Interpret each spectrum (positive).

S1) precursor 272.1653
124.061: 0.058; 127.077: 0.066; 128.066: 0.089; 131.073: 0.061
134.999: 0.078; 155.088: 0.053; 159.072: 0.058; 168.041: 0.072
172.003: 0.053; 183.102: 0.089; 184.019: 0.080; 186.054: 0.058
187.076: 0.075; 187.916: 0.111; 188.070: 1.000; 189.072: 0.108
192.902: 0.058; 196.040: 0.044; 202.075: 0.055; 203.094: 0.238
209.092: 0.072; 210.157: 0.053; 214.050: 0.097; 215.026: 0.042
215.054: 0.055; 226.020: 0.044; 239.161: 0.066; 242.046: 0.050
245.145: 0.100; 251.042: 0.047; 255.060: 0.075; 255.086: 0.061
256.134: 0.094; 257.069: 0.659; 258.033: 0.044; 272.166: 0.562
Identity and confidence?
Likely formula C17H21NO2 ([M+H]+, ion C17H22NO2+). A better scan would help confirm this. (p = 0.87). Observed at 4.3 min.
Ranked candidates for C17H21NO2 [M+H]+: 15% COc1cccc2c(=O)cc(CCC=C(C)C)n(C)c12 (in silico) | 85% not listed

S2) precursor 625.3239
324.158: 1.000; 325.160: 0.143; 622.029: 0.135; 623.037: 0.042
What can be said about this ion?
Tentative composition C36H46N2NaO6+. (p = 0.68). Observed at 4.5 min.

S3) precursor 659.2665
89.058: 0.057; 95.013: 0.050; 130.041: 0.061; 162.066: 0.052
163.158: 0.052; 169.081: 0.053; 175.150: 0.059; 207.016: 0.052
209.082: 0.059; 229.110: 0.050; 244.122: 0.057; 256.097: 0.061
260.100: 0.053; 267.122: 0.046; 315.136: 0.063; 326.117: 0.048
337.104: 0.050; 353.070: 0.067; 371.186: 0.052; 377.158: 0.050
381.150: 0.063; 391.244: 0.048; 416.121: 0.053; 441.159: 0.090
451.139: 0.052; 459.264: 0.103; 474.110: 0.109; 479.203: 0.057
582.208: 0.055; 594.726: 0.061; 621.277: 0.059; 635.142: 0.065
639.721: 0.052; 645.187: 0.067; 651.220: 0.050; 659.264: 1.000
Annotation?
Tentative composition C32H44NaO13+. (p = 0.60). Observed at 4.3 min.

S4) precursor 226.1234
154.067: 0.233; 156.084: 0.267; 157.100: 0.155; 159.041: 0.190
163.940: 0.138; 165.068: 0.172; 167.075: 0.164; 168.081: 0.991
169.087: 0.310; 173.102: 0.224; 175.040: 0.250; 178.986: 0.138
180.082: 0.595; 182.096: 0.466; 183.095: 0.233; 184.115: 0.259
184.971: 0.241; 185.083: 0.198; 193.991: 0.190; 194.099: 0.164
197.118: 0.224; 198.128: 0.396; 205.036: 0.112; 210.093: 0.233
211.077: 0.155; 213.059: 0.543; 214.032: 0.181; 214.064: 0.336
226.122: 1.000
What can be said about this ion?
Fragment formulas: 198.128 C14H16N+, 182.096 C13H12N+, 180.082 C13H10N+, 168.081 C12H10N+. Tentative composition C15H16NO+. Observed at 4.4 min.

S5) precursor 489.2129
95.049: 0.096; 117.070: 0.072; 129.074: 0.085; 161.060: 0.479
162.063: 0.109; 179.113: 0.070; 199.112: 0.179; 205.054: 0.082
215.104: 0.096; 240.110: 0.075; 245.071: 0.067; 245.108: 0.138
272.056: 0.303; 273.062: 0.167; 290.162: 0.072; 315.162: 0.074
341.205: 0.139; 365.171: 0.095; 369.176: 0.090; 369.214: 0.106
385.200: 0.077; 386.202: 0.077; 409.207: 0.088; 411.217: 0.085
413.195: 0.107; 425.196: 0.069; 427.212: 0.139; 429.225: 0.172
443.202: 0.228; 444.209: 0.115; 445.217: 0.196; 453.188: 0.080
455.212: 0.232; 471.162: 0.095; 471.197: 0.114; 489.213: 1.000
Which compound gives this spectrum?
Tentative composition C26H33O9+. Observed at 4.3 min.

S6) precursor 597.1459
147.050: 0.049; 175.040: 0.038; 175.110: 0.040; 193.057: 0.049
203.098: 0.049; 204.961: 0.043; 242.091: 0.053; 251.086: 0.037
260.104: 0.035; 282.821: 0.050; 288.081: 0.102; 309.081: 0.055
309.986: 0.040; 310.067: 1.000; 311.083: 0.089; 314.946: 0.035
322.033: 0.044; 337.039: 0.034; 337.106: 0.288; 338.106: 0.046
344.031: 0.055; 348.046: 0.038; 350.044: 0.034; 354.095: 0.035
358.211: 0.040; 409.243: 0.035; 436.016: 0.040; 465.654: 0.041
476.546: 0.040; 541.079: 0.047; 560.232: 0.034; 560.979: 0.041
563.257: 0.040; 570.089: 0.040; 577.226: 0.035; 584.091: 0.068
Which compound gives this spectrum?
The ion is C30H26N2NaO10+. A better scan would help confirm this. (p = 0.94). Observed at 4.2 min.

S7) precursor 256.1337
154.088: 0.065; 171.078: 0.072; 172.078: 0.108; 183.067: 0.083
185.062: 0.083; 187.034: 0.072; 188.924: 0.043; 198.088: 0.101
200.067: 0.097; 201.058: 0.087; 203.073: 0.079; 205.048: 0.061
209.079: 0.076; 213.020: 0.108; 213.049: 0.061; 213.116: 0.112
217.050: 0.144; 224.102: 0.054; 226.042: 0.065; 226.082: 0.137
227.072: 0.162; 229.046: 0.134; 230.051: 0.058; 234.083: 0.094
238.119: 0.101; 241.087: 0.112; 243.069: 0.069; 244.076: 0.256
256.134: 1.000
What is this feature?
Tentative composition C16H18NO2+. Much of the strong signal is not assigned to this ion. Observed at 4.1 min.

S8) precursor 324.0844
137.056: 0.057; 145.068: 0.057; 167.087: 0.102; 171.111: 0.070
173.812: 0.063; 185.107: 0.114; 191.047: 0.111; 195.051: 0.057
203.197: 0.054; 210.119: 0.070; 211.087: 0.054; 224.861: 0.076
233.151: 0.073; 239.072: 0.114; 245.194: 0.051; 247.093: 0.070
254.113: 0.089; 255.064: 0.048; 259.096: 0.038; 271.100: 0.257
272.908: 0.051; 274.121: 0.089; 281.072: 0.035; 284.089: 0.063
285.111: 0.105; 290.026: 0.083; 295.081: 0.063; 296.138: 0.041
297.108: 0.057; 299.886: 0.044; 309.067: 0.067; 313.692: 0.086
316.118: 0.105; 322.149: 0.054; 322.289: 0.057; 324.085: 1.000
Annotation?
The ion is C16H15NNaO5+. This ion alone may not settle the call. Observed at 4.4 min.

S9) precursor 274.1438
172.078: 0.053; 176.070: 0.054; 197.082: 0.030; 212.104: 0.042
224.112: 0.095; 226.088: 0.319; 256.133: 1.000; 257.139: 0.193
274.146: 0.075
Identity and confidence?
Likely formula C16H19NO3 ([M+H]+, ion C16H20NO3+). A better scan would help confirm this. (p = 0.75). Observed at 4.4 min.

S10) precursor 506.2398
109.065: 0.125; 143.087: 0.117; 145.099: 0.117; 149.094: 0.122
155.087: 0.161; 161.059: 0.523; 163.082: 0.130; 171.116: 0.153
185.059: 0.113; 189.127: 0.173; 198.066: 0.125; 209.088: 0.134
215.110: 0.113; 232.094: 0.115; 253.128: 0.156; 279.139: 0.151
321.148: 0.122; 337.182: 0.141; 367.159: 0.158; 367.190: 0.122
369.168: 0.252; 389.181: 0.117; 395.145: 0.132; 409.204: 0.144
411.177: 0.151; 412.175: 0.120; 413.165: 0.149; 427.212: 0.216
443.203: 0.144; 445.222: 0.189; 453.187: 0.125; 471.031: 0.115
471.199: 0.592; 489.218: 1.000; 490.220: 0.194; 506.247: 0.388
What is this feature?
Likely formula C26H32O9 ([M+NH4]+, ion C26H36NO9+). (p = 0.78). Observed at 4.3 min.

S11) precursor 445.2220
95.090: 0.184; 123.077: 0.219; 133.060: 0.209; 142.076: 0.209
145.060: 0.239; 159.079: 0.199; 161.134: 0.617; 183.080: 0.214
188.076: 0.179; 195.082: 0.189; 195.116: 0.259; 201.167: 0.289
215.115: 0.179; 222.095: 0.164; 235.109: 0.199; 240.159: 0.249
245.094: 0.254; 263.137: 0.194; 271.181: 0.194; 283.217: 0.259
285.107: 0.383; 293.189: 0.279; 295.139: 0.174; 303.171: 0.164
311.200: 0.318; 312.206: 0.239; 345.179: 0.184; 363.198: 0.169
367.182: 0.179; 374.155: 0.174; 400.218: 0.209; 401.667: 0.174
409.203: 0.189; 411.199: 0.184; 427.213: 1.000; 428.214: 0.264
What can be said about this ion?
The ion is C25H33O7+. A better scan would help confirm this. Much of the strong signal is not assigned to this ion. Observed at 4.3 min.

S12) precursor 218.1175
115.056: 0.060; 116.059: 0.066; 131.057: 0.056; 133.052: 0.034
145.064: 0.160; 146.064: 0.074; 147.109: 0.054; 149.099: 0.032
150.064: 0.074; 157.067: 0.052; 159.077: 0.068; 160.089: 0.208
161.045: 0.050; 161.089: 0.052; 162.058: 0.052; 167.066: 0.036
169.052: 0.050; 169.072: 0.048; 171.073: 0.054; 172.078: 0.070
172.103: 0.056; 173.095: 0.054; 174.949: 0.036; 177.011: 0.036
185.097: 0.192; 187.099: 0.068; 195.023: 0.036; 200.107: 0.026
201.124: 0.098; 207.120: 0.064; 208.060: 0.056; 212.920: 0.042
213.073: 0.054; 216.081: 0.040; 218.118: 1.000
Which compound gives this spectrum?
Main product ions: 173.095 C12H13O+, 145.064 C10H9O+, 115.056 C9H7+. The ion is C13H16NO2+. Observed at 4.5 min.

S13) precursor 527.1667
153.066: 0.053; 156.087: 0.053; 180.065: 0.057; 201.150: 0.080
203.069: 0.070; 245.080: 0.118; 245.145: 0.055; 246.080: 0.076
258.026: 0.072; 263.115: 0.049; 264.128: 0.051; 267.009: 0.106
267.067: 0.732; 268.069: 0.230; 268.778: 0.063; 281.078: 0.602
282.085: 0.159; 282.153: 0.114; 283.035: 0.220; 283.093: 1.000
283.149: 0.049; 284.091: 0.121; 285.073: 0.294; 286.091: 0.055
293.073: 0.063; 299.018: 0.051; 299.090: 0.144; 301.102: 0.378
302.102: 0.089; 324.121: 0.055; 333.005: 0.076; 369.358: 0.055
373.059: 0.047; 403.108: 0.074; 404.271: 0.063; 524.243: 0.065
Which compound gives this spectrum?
Fragment formulas: 285.073 C14H14NaO5+, 283.093 C15H16NaO4+, 281.078 C15H14NaO4+, 267.067 C16H11O4+. Likely formula C29H28O8 ([M+Na]+, ion C29H28NaO8+). (p = 0.71). Observed at 4.6 min.

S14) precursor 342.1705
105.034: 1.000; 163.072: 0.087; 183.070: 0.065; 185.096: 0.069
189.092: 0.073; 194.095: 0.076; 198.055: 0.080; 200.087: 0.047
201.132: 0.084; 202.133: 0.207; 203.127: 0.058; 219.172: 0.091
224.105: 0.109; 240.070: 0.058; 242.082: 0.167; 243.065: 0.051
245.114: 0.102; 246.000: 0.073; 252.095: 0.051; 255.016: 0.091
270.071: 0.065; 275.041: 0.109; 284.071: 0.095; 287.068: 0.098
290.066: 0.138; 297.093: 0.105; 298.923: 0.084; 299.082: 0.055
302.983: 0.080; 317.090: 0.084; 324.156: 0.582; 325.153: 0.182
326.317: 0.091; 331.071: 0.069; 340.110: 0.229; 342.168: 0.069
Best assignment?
The ion is C20H24NO4+. Observed at 4.5 min.

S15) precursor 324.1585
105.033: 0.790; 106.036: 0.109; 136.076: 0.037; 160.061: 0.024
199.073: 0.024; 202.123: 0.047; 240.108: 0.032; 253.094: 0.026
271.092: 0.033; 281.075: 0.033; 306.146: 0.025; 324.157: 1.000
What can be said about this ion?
Tentative composition C20H22NO3+. (p = 0.55). Observed at 4.5 min.

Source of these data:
Organism or sample type: Citrus sinensis
Acquired on: maXis 4G
Preparation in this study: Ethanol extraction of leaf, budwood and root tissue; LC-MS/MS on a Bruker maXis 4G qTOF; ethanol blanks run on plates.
Strain: Valencia scion
Genotype: rootstock Swingle
Material: Roots
Extract: ethanol
Setting: orchard grove
Disease rating: 2.5
Study: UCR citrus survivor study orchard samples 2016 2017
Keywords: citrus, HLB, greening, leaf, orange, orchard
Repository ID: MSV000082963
